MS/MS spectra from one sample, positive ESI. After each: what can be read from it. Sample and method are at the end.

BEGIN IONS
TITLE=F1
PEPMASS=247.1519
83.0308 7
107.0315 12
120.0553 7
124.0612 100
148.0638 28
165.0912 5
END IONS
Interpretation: No annotation. Elutes at 6.5 min.

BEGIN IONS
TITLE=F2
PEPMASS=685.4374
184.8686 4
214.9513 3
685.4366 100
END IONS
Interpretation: Best ion formula, uncertain: C42H63NaO4P+. A better scan would help confirm this. Elutes at 6.5 min.

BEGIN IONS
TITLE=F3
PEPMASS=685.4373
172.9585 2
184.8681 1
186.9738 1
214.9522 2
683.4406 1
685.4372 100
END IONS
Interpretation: Best ion formula, uncertain: C42H63NaO4P+. A better scan would help confirm this. Elutes at 6.8 min.

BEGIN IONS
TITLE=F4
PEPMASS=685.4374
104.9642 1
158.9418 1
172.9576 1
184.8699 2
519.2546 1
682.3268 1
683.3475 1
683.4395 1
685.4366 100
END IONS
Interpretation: Best ion formula, uncertain: C37H67O7P2+. A better scan would help confirm this. Elutes at 7.2 min.

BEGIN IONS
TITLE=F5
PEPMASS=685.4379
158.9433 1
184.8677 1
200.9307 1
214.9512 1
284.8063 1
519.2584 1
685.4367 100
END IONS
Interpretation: Best ion formula, uncertain: C37H67O7P2+. A better scan would help confirm this. Elutes at 7.3 min.

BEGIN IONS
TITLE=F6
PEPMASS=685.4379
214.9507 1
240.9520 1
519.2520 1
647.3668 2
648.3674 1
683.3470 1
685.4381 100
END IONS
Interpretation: Ion formula C42H63NaO4P+; adduct and structure open. This ion alone may not settle the call. Elutes at 7.9 min.

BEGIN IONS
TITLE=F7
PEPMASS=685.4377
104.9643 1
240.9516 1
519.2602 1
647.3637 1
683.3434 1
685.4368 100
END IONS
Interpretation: Ion formula C42H63NaO4P+; adduct and structure open. This ion alone may not settle the call. Elutes at 7.9 min.

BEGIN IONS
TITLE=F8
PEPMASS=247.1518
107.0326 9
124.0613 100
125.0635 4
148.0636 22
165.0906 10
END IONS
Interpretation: Unassigned. Elutes at 8.3 min.

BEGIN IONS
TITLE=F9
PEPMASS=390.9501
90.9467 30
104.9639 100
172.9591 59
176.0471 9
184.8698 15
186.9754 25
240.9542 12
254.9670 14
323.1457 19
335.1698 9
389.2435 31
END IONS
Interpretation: Likely inorganic or metal-containing ion. Elutes at 9.1 min.

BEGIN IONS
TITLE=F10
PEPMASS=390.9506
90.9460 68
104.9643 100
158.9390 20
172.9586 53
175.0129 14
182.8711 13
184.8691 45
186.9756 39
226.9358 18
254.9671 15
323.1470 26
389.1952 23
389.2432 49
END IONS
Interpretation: Likely inorganic or metal-containing ion. Elutes at 9.1 min.

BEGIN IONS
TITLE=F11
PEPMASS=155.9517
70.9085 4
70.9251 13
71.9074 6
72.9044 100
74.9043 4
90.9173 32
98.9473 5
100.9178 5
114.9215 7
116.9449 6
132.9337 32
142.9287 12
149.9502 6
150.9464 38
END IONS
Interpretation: Likely inorganic or metal-containing ion. Elutes at 9.5 min.

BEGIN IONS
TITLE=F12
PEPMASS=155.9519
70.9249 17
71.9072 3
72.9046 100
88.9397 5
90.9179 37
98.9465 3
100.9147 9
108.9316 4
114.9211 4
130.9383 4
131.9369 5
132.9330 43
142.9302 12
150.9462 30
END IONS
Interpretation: Likely inorganic or metal-containing ion. Elutes at 9.5 min.

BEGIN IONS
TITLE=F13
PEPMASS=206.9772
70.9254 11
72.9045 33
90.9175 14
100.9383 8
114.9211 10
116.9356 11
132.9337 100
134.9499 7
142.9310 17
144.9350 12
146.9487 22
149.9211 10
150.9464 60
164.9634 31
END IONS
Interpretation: Likely inorganic or metal-containing ion. Elutes at 9.5 min.

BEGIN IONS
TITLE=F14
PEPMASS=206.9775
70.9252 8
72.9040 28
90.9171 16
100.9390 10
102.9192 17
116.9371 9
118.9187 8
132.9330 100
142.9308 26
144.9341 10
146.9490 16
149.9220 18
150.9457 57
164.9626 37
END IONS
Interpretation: Likely inorganic or metal-containing ion. Elutes at 9.5 min.

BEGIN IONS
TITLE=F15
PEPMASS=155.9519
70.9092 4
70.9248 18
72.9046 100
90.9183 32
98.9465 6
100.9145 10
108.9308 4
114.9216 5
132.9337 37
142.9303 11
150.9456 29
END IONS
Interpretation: Likely inorganic or metal-containing ion. Elutes at 9.5 min.

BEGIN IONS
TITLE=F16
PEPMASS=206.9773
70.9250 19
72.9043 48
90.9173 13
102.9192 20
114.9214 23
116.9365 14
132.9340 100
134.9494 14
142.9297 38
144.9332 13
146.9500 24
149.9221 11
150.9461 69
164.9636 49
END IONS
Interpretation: Likely inorganic or metal-containing ion. Elutes at 9.5 min.

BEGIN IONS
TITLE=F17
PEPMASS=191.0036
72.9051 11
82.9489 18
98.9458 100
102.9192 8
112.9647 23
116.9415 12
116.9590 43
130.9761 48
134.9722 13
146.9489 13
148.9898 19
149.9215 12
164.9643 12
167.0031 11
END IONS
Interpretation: Likely inorganic or metal-containing ion. Elutes at 9.5 min.

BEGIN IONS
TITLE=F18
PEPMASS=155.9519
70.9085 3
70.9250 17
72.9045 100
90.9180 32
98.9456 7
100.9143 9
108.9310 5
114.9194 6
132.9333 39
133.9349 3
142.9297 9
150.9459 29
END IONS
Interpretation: Likely inorganic or metal-containing ion. Elutes at 9.6 min.

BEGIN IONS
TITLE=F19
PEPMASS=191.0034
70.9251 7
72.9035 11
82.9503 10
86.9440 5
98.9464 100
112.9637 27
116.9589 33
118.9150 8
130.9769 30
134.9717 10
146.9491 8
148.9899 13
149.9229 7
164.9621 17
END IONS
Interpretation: Likely inorganic or metal-containing ion. Elutes at 9.6 min.

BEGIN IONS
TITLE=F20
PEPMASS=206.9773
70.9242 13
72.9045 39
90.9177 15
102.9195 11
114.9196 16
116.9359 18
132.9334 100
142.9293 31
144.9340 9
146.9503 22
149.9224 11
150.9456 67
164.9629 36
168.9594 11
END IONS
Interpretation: Likely inorganic or metal-containing ion. Elutes at 9.6 min.

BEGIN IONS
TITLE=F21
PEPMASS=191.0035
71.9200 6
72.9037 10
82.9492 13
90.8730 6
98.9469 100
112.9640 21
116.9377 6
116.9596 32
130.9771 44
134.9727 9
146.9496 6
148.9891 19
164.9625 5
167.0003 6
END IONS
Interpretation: Likely inorganic or metal-containing ion. Elutes at 9.6 min.

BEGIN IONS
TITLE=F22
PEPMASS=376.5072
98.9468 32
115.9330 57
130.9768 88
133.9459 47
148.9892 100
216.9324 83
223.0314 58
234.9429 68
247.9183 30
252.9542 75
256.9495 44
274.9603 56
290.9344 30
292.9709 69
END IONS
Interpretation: Likely inorganic or metal-containing ion. Elutes at 9.6 min.

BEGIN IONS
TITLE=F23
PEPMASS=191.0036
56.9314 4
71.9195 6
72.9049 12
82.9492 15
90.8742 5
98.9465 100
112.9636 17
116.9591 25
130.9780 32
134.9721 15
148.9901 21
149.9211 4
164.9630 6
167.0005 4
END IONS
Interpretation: Likely inorganic or metal-containing ion. Elutes at 9.6 min.

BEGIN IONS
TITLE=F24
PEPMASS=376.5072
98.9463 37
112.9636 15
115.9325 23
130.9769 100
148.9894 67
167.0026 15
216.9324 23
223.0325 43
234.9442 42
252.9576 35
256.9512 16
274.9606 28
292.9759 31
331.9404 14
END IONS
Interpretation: Likely inorganic or metal-containing ion. Elutes at 9.6 min.

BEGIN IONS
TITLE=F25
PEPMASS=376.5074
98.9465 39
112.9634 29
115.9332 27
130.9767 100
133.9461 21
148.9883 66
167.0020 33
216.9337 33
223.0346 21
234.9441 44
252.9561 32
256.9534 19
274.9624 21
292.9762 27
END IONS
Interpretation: Likely inorganic or metal-containing ion. Elutes at 9.7 min.

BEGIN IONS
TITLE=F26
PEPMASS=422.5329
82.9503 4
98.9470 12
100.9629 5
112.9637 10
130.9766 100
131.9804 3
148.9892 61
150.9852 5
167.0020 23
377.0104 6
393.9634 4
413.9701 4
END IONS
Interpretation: Likely inorganic or metal-containing ion. Elutes at 9.7 min.

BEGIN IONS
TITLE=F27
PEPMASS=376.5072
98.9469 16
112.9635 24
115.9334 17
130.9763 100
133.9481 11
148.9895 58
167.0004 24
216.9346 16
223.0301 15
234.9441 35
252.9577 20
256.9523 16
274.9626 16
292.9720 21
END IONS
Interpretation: Likely inorganic or metal-containing ion. Elutes at 9.7 min.

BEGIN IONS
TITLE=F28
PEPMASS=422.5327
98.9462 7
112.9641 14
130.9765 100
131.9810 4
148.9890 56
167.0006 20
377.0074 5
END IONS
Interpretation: Likely inorganic or metal-containing ion. Elutes at 9.7 min.

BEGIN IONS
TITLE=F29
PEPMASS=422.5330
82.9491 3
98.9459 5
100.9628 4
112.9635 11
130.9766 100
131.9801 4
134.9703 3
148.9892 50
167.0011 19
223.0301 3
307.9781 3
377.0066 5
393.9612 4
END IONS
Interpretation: Likely inorganic or metal-containing ion. Elutes at 9.7 min.

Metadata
Source given for the study: Skin microbe isolates
MS platform: impact HD
Preparation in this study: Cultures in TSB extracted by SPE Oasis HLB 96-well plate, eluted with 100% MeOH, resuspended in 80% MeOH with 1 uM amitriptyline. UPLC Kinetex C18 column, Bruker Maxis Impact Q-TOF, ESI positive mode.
Setting: human skin isolate
Medium: TSB
Extract: SPE HLB, 100% MeOH elution
Material: culture extract of skin isolate
Title: Human Skin Microbiome Isolates
